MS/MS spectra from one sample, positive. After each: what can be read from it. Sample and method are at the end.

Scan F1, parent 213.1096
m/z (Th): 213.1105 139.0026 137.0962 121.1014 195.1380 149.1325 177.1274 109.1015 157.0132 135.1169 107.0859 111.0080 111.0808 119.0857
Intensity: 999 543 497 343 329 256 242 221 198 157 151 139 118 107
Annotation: Formula: undetermined. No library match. It comes off at 6.8 min.

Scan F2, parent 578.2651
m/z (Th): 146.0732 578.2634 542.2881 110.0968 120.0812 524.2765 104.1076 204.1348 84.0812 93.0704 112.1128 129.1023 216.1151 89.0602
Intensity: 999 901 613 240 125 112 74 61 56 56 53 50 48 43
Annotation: Fragments with one fitting formula: 129.1023 C6H13N2O+, 120.0812 C8H10N+, 112.1128 C7H14N+, 110.0968 C7H12N+, 104.1076 C5H14NO+, 93.0704 C7H9+, 84.0812 C5H10N+. Formula: undetermined. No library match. It comes off at 7.0 min.

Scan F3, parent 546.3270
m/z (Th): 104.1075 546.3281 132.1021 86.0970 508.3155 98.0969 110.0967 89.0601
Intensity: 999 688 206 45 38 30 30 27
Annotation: Fragments with one fitting formula: 132.1021 C6H14NO2+, 104.1075 C5H14NO+. Possible markers: 104.1075 (choline). Ranked ion formulas (unconfirmed): C27H48NO10+, score 0.83. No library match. It comes off at 7.0 min.

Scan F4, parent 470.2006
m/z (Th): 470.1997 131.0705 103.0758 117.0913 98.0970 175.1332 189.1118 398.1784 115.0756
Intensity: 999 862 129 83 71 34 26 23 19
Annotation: Fragments with one fitting formula: 131.0705 C6H11O3+, 117.0913 C6H13O2+, 103.0758 C5H11O2+, 98.0970 C6H12N+. Formula: undetermined. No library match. It comes off at 7.1 min.

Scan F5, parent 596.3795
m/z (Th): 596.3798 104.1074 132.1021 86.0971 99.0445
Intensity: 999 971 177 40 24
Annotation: Ranked ion formulas (unconfirmed): C32H54NO9+, score 0.88. Under C32H54NO9+: peaks explained: 132.1021 C6H14NO2+, 104.1074 C5H14NO+, 86.0971 C5H12N+. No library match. It comes off at 7.1 min.

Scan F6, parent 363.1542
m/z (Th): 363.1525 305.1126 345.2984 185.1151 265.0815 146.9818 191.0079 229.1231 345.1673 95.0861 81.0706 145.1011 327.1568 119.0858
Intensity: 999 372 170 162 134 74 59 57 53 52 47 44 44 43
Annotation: Fragments with one fitting formula: 145.1011 C11H13+, 119.0858 C9H11+, 95.0861 C7H11+. Formula: undetermined. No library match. It comes off at 7.6 min.

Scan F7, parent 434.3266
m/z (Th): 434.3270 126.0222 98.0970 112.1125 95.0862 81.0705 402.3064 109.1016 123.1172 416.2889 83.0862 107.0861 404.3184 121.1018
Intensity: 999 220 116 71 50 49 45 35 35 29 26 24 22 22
annotation: [C26H44NO4+ precursor] - [C6H12N+] [C7H14N+] [C7H11+] [C6H9+] - [C8H13+] [C9H15+] - [C6H11+] [C8H11+] - [C9H13+]
Annotation: Ion formula C26H44NO4+; adduct and structure open. It comes off at 7.6 min.

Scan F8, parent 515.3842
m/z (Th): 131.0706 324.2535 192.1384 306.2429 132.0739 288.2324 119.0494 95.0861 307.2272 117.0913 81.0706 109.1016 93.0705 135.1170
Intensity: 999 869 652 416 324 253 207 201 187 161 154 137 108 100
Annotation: Ranked ion formulas (unconfirmed): C31H51N2O4+, score 0.70. Under C31H51N2O4+: assigned ions: 324.2535 C19H34NO3+, 307.2272 C19H31O3+, 306.2429 C19H32NO2+, 288.2324 C19H30NO+, 192.1384 C12H18NO+, 135.1170 C10H15+, 131.0706 C6H11O3+, 119.0494 C8H7O+, 117.0913 C6H13O2+, 109.1016 C8H13+, 95.0861 C7H11+, 93.0705 C7H9+, 81.0706 C6H9+. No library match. It comes off at 7.7 min.

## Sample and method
Source given for the study: environmental samples
Acquired on: Q Exactive
Preparation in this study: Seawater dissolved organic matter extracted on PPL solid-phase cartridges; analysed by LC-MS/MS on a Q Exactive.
Setting: coastal survey (SMART)
Extract: PPL solid phase extraction
Material: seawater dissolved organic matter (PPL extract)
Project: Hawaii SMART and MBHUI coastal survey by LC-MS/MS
Tags: DOM, Hawaii, Non-targeted LC-MS/MS
